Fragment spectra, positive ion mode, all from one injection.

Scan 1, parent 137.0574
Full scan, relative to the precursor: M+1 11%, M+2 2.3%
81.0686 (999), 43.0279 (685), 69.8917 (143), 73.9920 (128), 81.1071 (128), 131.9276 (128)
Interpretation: The ion is C8H9O2+. This scan alone may not settle the call. Much of the strong signal is not assigned to this ion. Observed at 5.3 min. Collision energy 20.

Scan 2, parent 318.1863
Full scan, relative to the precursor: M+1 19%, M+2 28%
318.1862 (999, C15H28NO6+ precursor), 60.0802 (805, C3H10N+), 43.0538 (767, C3H7+), 43.0168 (652, C2H3O+), 143.0321 (516, C6H7O4+), 41.0388 (512, C3H5+), 42.0418 (385), 69.0685 (350, C5H9+), 85.0275 (309, C4H5O2+), 157.0833 (270, C8H13O3+), 60.0441 (255, C2H6NO+), 42.0331 (251, C2H4N+), 71.0479 (248, C4H7O+), 225.0604 (232)
Interpretation: Tentative composition C15H28NO6+. This scan alone may not settle the call. Observed at 5.3 min. Collision energy 20.

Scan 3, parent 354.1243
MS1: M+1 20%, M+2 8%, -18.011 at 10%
136.0728 (999), 182.0786 (887, C9H12NO3+), 119.0461 (261, C3H7N2O3+), 165.0529 (244, C9H9O3+), 290.1094 (243), 180.0625 (227), 239.0981 (195), 56.0479 (185, C3H6N+), 70.0272 (165, C3H4NO+), 148.0341 (160, C3H6N3O4+), 123.0417 (129), 43.0175 (128, C2H3O+), 173.0550 (127, C6H9N2O4+), 145.0585 (120, C5H9N2O3+)
Interpretation: Tentative composition C15H20N3O7+. This scan alone may not settle the call. Observed at 5.3 min. Collision energy 20.
Chance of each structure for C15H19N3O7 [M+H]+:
- 0.37 Asp-Gly-Tyr, NC(CC(=O)O)C(=O)NCC(=O)NC(Cc1ccc(O)cc1)C(=O)O
- 0.63 other

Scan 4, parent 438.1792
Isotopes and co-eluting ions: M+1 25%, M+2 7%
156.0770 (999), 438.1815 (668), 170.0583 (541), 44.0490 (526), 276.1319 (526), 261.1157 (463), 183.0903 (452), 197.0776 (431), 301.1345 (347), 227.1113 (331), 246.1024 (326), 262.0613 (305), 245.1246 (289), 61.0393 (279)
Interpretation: Low-mass fragments fit 44.0490 C2H6N+. No formula scored well. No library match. Observed at 5.3 min. Collision energy 20.

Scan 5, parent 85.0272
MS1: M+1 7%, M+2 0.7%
57.0329 (999, C3H5O+), 85.0271 (841, C4H5O2+ precursor), 44.9961 (603, CHO2+), 41.0376 (477, C3H5+), 56.0481 (421), 53.0012 (320, C3HO+), 43.0165 (290, C2H3O+), 45.0017 (126), 43.0279 (97), 69.0546 (46)
Interpretation: Tentative composition C4H5O2+. Observed at 5.3 min. Collision energy 20.

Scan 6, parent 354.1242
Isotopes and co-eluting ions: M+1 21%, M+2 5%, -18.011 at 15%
136.0730 (999), 182.0789 (357, C9H12NO3+), 91.0531 (270, C7H7+), 239.0995 (267, C11H15N2O4+), 119.0475 (256, C8H7O+), 70.0277 (206, C3H4NO+), 45.0354 (197), 291.1142 (180), 127.0469 (174), 70.0347 (172), 199.0177 (123), 43.0537 (119, C3H7+), 123.0435 (117, C7H7O2+), 84.0434 (112, C4H6NO+)
Interpretation: Likely formula C15H19N3O7 ([M+H]+, ion C15H20N3O7+). This scan alone may not settle the call. Observed at 5.3 min. Collision energy 20.
Chance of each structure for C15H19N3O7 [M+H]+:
- 0.47 Asp-Gly-Tyr, NC(CC(=O)O)C(=O)NCC(=O)NC(Cc1ccc(O)cc1)C(=O)O
- 0.03 Gly-Asp-Tyr, NCC(=O)NC(CC(=O)O)C(=O)NC(Cc1ccc(O)cc1)C(=O)O
- 0.50 other

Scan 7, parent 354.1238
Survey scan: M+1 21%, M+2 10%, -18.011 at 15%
136.0730 (999), 182.0783 (756), 70.0278 (604, C3H4NO+), 290.1090 (529), 165.0521 (276), 193.0933 (242), 180.0994 (240, C10H14NO2+), 70.0632 (230, C4H8N+), 119.0468 (227), 46.0268 (215, CH4NO+), 123.0423 (211, C7H7O2+), 45.0333 (204, C2H5O+), 163.0345 (202, C4H7N2O5+), 177.0518 (196)
Interpretation: Likely formula C15H19N3O7 ([M+H]+, ion C15H20N3O7+). This scan alone may not settle the call. Observed at 5.3 min. Collision energy 20.
Chance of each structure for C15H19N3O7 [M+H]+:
- 0.42 Asp-Gly-Tyr, NC(CC(=O)O)C(=O)NCC(=O)NC(Cc1ccc(O)cc1)C(=O)O
- 0.03 Gly-Asp-Tyr, NCC(=O)NC(CC(=O)O)C(=O)NC(Cc1ccc(O)cc1)C(=O)O
- 0.55 other

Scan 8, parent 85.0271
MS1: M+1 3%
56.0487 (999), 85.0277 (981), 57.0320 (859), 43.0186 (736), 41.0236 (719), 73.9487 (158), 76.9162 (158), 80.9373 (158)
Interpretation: The ion is C4H5O2+. May be an in-source fragment. Observed at 5.3 min. Collision energy 20.

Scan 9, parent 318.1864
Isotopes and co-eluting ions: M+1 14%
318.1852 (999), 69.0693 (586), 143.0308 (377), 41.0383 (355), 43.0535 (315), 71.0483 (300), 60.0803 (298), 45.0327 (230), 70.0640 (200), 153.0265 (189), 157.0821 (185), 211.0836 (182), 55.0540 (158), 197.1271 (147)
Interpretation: Low-mass fragments fit 70.0640 C4H8N+, 69.0693 C5H9+, 60.0803 C3H10N+, 55.0540 C4H7+, 45.0327 C2H5O+, 43.0535 C3H7+, 41.0383 C3H5+. Often a marker: 70.0640 (proline immonium); isomers are possible. No formula scored well. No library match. Observed at 5.3 min. Collision energy 20.

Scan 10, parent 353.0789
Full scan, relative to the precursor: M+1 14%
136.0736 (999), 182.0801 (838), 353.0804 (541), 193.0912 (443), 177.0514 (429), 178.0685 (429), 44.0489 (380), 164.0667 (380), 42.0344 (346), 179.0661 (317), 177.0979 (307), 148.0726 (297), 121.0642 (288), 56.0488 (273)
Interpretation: Low-mass fragments fit 56.0488 C3H6N+, 44.0489 C2H6N+, 42.0344 C2H4N+. Ranked ion formulas (unconfirmed): C15H17N2O6S+ 0.15. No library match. Observed at 5.3 min. Collision energy 20.

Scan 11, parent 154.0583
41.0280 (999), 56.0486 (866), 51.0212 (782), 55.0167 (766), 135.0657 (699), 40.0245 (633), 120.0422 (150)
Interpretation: Tentative composition C6H8N3O2+. This scan alone may not settle the call. Observed at 5.3 min. Collision energy 20.

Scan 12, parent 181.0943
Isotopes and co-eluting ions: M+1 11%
181.0961 (999, C9H13N2O2+ precursor), 123.0671 (825), 136.0377 (603, C7H6NO2+), 71.0648 (444), 108.0435 (423, C6H6NO+), 95.0683 (361), 70.0639 (354, C4H8N+), 65.0371 (333, C5H5+), 97.0278 (326, C5H5O2+), 125.0681 (326), 167.0464 (284), 40.0255 (278), 82.0641 (278, C5H8N+), 53.0370 (250, C4H5+)
Interpretation: Tentative composition C9H13N2O2+. This scan alone may not settle the call. Observed at 5.3 min. Collision energy 20.

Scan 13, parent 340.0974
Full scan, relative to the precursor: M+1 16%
164.0686 (999, C9H10NO2+), 42.0332 (228, C2H4N+), 146.0569 (148), 340.0998 (97, C15H18NO8+ precursor), 147.0412 (69), 162.0526 (68, C9H8NO2+), 165.0700 (64), 70.0634 (53, C4H8N+), 119.0477 (53, C8H7O+), 121.0269 (47, C7H5O2+), 149.0438 (47, C5H9O5+), 43.0182 (46, C2H3O+), 116.0699 (46, C5H10NO2+), 45.0326 (41, C2H5O+)
Interpretation: Likely formula C15H17NO8 ([M+H]+, ion C15H18NO8+). Likely class: Organooxygen compounds. Observed at 5.3 min. Collision energy 20.

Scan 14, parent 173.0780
85.0274 (999, C4H5O2+), 41.0379 (612, C3H5+), 53.0380 (387, C4H5+), 43.0535 (310, C3H7+), 65.0371 (259, C5H5+), 147.1000 (223), 42.0337 (154), 92.0467 (154), 105.0667 (154), 66.0450 (149), 118.0619 (143), 78.0328 (138), 130.0624 (131), 41.0247 (118)
Interpretation: The ion is C8H13O4+. This scan alone may not settle the call. Observed at 5.3 min. Collision energy 20.
Chance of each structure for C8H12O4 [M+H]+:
- 0.10 (5-oxooxolan-3-yl) 2-methylpropanoate, CC(C)C(=O)OC1COC(=O)C1
- 0.03 (5-oxooxolan-2-yl) 2-methylpropanoate, CC(C)C(=O)OC1CCC(=O)O1
- 0.03 propyl 5-oxooxolane-2-carboxylate, CCCOC(=O)C1CCC(=O)O1
- 0.84 other

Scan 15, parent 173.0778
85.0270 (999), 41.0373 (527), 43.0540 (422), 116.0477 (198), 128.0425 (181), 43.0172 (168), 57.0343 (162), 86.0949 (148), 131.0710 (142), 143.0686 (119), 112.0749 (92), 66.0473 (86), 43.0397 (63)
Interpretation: Losses from the precursor: CH2O to 143.0686, C5H8O4 to 41.0373. Low-mass fragments fit 43.0540 C3H7+, 41.0373 C3H5+. No formula scored well. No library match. Observed at 5.3 min. Collision energy 20.

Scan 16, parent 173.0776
144.0784 (999), 85.0282 (859, C4H5O2+), 41.0387 (669, C3H5+), 43.0534 (604, C3H7+), 128.0467 (451), 145.0859 (344, C7H13O3+), 98.0584 (335), 132.0432 (311), 157.1072 (307), 130.0638 (297), 58.0642 (283), 41.0256 (279), 42.0345 (270), 55.0168 (265, C3H3O+)
Interpretation: The ion is C8H13O4+. This scan alone may not settle the call. Observed at 5.3 min. Collision energy 20.
Chance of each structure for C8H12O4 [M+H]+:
- 0.10 (5-oxooxolan-3-yl) 2-methylpropanoate, CC(C)C(=O)OC1COC(=O)C1
- 0.03 (5-oxooxolan-2-yl) 2-methylpropanoate, CC(C)C(=O)OC1CCC(=O)O1
- 0.03 propyl 5-oxooxolane-2-carboxylate, CCCOC(=O)C1CCC(=O)O1
- 0.84 other

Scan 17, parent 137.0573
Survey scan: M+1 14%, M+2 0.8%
55.0180 (999, C3H3O+), 81.0337 (486, C5H5O+), 51.9889 (125), 69.9680 (125), 92.9685 (125), 122.8917 (125)
Interpretation: The ion is C8H9O2+. This scan alone may not settle the call. Observed at 5.3 min. Collision energy 20.
Chance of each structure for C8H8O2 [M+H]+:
- 0.20 Benzyl formate, O=COCc1ccccc1
- 0.04 Phenylacetic acid, O=C(O)Cc1ccccc1
- 0.76 other

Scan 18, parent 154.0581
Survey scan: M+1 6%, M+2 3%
40.0174 (999, C2H2N+), 43.0193 (999, C2H3O+), 53.0377 (980, C4H5+), 43.0534 (611, C3H7+), 54.0327 (555, C3H4N+), 64.0812 (166), 68.9697 (166), 101.9184 (166), 102.9970 (166), 126.1609 (166), 132.1624 (166), 139.8937 (166), 150.9299 (166)
Interpretation: Tentative composition C6H8N3O2+. This scan alone may not settle the call. Observed at 5.3 min. Collision energy 20.

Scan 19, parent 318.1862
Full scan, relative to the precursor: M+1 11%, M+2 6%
143.0321 (999, C6H7O4+), 318.1865 (363, C15H28NO6+ precursor), 60.0809 (270, C3H10N+), 69.0695 (186, C5H9+), 41.0383 (166, C3H5+), 301.1115 (155), 43.0170 (140, C2H3O+), 115.0737 (133, C6H11O2+), 45.0326 (120, C2H5O+), 211.0826 (115), 139.0723 (97), 43.0534 (92, C3H7+), 71.0478 (73, C4H7O+), 125.0322 (69)
Interpretation: Tentative composition C15H28NO6+. This scan alone may not settle the call. Observed at 5.3 min. Collision energy 20.

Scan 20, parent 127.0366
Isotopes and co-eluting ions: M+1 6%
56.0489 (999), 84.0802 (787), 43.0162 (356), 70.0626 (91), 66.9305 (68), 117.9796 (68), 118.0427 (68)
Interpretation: Low-mass fragments fit 43.0162 C2H3O+. No formula scored well. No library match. Observed at 5.3 min. Collision energy 20.

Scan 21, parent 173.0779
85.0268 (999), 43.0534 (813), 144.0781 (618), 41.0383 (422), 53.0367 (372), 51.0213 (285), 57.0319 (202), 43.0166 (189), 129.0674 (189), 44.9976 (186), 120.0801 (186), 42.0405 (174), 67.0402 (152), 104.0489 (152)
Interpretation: Low-mass fragments fit 57.0319 C3H5O+, 43.0534 C3H7+, 43.0166 C2H3O+. Ranked ion formulas (unconfirmed): C8H13O4+ 0.31. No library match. Observed at 5.3 min. Collision energy 20.

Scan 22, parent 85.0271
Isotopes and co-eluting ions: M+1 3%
85.0271 (999, C4H5O2+ precursor), 44.9970 (979, CHO2+), 41.0378 (849, C3H5+), 56.0492 (781), 57.0333 (755, C3H5O+), 43.0175 (467, C2H3O+), 42.0329 (394), 44.0110 (200), 44.0368 (179), 56.0414 (179), 67.0524 (147), 44.0502 (132), 58.0428 (123), 43.0281 (91)
Interpretation: Tentative composition C4H5O2+. Observed at 5.3 min. Collision energy 20.

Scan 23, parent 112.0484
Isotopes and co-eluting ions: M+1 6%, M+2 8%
40.0177 (999, C2H2N+), 41.0383 (807, C3H5+), 68.0115 (584, C3H2NO+), 42.0335 (415, C2H4N+), 63.0248 (384), 52.0170 (323, C3H2N+), 57.0093 (307), 80.0479 (277), 46.8990 (69), 50.0146 (69), 89.8937 (69), 108.8588 (69)
Interpretation: Likely formula C4H5N3O ([M+H]+, ion C4H6N3O+). This scan alone may not settle the call. Observed at 5.3 min. Collision energy 20.
Chance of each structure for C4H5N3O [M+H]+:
- 0.26 Cytosine, N=c1ccnc(O)[nH]1
- 0.74 other

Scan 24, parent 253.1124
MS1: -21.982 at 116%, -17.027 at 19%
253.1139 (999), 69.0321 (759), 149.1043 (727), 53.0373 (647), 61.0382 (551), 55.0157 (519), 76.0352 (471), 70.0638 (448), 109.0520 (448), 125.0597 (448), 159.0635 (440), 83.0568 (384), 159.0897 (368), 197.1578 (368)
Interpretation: Low-mass fragments fit 70.0638 C4H8N+, 55.0157 C3H3O+. Often a marker: 70.0638 (proline immonium); isomers are possible. No formula scored well. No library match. Observed at 5.3 min. Collision energy 20.

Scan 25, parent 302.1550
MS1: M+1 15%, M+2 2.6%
302.1552 (999, C14H24NO6+ precursor), 60.0795 (775, C3H10N+), 197.0779 (616, C10H13O4+), 113.0587 (429, C6H9O2+), 85.0264 (428, C4H5O2+), 127.0373 (421, C6H7O3+), 57.0326 (309, C3H5O+), 71.0475 (209, C4H7O+), 225.0737 (204, C11H13O5+), 243.0826 (184, C11H15O6+), 44.0493 (137, C2H6N+), 141.0518 (108), 201.1241 (100), 114.0611 (84)
Interpretation: Likely formula C14H23NO6 ([M+H]+, ion C14H24NO6+). Observed at 5.3 min. Collision energy 20.

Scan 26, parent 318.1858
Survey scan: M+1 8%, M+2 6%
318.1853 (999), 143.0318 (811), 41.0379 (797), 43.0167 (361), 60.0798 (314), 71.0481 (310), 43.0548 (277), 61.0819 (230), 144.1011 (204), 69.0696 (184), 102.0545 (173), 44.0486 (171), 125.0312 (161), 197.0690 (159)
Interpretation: Low-mass fragments fit 102.0545 C4H8NO2+, 69.0696 C5H9+, 60.0798 C3H10N+, 44.0486 C2H6N+, 43.0548 C3H7+, 43.0167 C2H3O+, 41.0379 C3H5+. No formula scored well. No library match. Observed at 5.3 min. Collision energy 20.

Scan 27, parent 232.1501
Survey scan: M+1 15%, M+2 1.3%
85.0271 (999, C4H5O2+), 60.0798 (406, C3H10N+), 232.1503 (146), 173.0780 (134, C8H13O4+), 43.0539 (79, C3H7+)
Interpretation: Tentative composition C11H22NO4+. This scan alone may not settle the call. Observed at 5.3 min. Collision energy 20.

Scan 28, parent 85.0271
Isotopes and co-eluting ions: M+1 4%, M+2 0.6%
41.0384 (999, C3H5+), 42.0337 (877), 57.0332 (594, C3H5O+), 57.0531 (565), 44.9985 (85, CHO2+)
Interpretation: Likely formula C4H4O2 ([M+H]+, ion C4H5O2+). Observed at 5.3 min. Collision energy 20.
Chance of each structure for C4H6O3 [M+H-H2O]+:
- 0.06 2-Oxobutyric acid, CCC(=O)C(=O)O
- 0.05 T-HCA, O=C(O)C=CCO
- 0.89 other

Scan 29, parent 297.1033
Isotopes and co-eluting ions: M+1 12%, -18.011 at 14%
136.0737 (999, C8H10NO+), 70.0273 (798, C3H4NO+), 182.0776 (689), 123.0418 (447, C7H7O2+), 74.0227 (390, C2H4NO2+), 165.0518 (357), 44.0489 (281, C2H6N+), 46.0293 (237, CH4NO+), 251.0945 (222), 119.0464 (168), 166.0550 (156), 84.0794 (134, C5H10N+), 147.0423 (125, C9H7O2+), 126.0540 (106, C6H8NO2+)
Interpretation: Likely formula C13H16N2O6 ([M+H]+, ion C13H17N2O6+). Likely class: Carboxylic acids and derivatives. Observed at 5.3 min. Collision energy 20.
Chance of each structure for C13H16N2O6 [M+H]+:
- 0.38 Aspartyltyrosine, NC(CC(=O)O)C(=O)NC(Cc1ccc(O)cc1)C(=O)O
- 0.07 NC(CC(=O)NC(Cc1ccc(O)cc1)C(=O)O)C(=O)O
- 0.55 other

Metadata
Source: Homo sapiens
Mass spectrometer: Bruker TIMS tof MS
Preparation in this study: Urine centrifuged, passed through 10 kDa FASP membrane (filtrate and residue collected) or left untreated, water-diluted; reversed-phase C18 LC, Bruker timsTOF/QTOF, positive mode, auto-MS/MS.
Material: urine
Extract: untreated raw urine
Sample metadata: factor: Metabolite peak Area; sample source: Urine; chromatography: Reversed phase; Bruker Intensity Solo 1.8 C18-2 (2.1 × 100 mm 1.8 μm 90 Å)
Dataset: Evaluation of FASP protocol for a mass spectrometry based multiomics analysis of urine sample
